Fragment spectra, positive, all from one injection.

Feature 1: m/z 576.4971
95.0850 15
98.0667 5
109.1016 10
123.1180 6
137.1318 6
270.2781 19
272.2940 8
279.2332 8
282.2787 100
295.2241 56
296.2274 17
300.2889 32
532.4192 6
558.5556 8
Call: Tentatively the lipid Cer 36:4;O3 (C36H65NO4, [M+H]+). Observed at 12.4 min.
Fragment ions: m/z 95.0850 C7H11+; m/z 109.1016 C8H13+; m/z 137.1318 C10H17+; m/z 270.2781 C17H36NO+; m/z 272.2940 C17H38NO+; m/z 282.2787 C18H36NO+; m/z 300.2889 C18H38NO2+

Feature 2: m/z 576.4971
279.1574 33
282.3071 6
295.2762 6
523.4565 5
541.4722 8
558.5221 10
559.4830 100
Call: Ion formula probably C36H66NO4+. This scan alone may not settle the call. Some main peaks are unassigned, so the spectrum may be mixed. Observed at 12.4 min.

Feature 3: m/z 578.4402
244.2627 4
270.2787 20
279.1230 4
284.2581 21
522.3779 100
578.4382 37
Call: Losses from the precursor: C4H8 to 522.3779. Candidate ion formulas, none certain: C34H60NO6+ (score 0.87, explains 83%). If C34H60NO6+: peaks explained: 522.3779 C30H52NO6+, 284.2581 C17H34NO2+, 279.1230 C15H19O5+, 270.2787 C17H36NO+, 244.2627 C15H34NO+. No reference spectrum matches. Observed at 12.4 min.

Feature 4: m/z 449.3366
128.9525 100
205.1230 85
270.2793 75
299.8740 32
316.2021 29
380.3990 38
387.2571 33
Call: Ion formula probably C26H45N2O4+. This scan alone may not settle the call. Observed at 12.5 min.

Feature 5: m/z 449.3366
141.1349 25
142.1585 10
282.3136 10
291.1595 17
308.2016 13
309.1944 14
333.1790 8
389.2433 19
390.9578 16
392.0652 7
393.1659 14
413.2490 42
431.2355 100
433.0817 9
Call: Ion formula probably C26H45N2O4+. This scan alone may not settle the call. Some main peaks are unassigned, so the spectrum may be mixed. Observed at 12.5 min.

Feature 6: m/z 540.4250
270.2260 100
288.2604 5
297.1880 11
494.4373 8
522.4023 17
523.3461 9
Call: Ion formula probably C31H58NO6+. This scan alone may not settle the call. Some main peaks are unassigned, so the spectrum may be mixed. Observed at 12.5 min.

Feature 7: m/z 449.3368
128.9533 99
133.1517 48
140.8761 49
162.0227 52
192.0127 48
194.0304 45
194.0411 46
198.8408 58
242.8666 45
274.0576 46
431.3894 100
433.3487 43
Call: Ion formula probably C26H45N2O4+. This scan alone may not settle the call. Observed at 12.7 min.

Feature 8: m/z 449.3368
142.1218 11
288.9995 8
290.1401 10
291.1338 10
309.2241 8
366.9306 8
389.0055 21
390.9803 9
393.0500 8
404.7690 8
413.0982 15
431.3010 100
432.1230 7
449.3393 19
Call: Ion formula probably C26H45N2O4+. This scan alone may not settle the call. Observed at 12.7 min.
Fragment ions: m/z 142.1218 C8H16NO+; m/z 431.3010 C26H41NO4+•; m/z 449.3393 precursor

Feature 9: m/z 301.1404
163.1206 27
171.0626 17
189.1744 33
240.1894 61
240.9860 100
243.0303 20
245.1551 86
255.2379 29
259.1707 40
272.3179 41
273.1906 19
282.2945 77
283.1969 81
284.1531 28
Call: Ion formula probably C16H22NaO4+. Observed at 12.7 min.

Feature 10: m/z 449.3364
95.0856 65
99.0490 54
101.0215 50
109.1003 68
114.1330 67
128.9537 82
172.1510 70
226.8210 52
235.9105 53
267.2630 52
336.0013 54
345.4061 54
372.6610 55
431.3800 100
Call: Ion formula probably C26H45N2O4+. This scan alone may not settle the call. Observed at 12.8 min.

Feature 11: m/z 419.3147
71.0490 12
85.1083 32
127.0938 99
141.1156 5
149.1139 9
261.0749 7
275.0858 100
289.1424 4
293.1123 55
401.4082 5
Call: Ion formula probably C26H43O4+. This scan alone may not settle the call. Some main peaks are unassigned, so the spectrum may be mixed. Observed at 12.9 min.

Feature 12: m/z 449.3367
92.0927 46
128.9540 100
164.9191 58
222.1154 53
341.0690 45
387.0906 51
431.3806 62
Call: Ion formula C26H45N2O4+; adduct and structure open. This scan alone may not settle the call. Observed at 13.0 min.

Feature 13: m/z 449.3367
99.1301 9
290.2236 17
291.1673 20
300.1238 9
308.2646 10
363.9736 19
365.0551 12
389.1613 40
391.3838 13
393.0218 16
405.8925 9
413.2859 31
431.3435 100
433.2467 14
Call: Ion formula probably C26H45N2O4+. This scan alone may not settle the call. Some main peaks are unassigned, so the spectrum may be mixed. Observed at 13.0 min.

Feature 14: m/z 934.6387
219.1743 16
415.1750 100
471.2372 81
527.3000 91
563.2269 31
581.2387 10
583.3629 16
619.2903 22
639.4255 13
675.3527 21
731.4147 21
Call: Tentatively CC(C)(C)c1cc(CCC(=O)OCC(CO)(COC(=O)CCc2cc(C(C)(C)C)c(O)c(C(C)(C)C)c2)COC(=O)CCc2cc(C(C)(C)C)c(O)c(C(C)(C)C)c2)cc(C(C)(C)C)c1O (C56H84O10, [M+NH4]+). Observed at 13.0 min.
Chance of each structure for C56H84O10 [M+NH4]+: CC(C)(C)c1cc(CCC(=O)OCC(CO)(COC(=O)CCc2cc(C(C)(C)C)c(O)c(C(C)(C)C)c2)COC(=O)CCc2cc(C(C)(C)C)c(O)c(C(C)(C)C)c2)cc(C(C)(C)C)c1O (0.70); other (0.30)
Fragment ions: m/z 219.1743 C15H23O+; m/z 415.1750 C23H27O7+; m/z 471.2372 C27H35O7+; m/z 527.3000 C31H43O7+; m/z 581.2387 C32H37O10+; m/z 583.3629 C35H51O7+; m/z 639.4255 C39H59O7+

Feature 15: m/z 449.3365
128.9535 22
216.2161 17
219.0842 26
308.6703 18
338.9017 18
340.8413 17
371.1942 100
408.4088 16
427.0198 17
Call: Ion formula probably C26H45N2O4+. This scan alone may not settle the call. Observed at 13.2 min.

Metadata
Source: Homo sapiens
Sample: material: plasma; extract: modified Folch chloroform/methanol; method: LC-MS positive mode, Orbitrap Velos, CSH column
Study: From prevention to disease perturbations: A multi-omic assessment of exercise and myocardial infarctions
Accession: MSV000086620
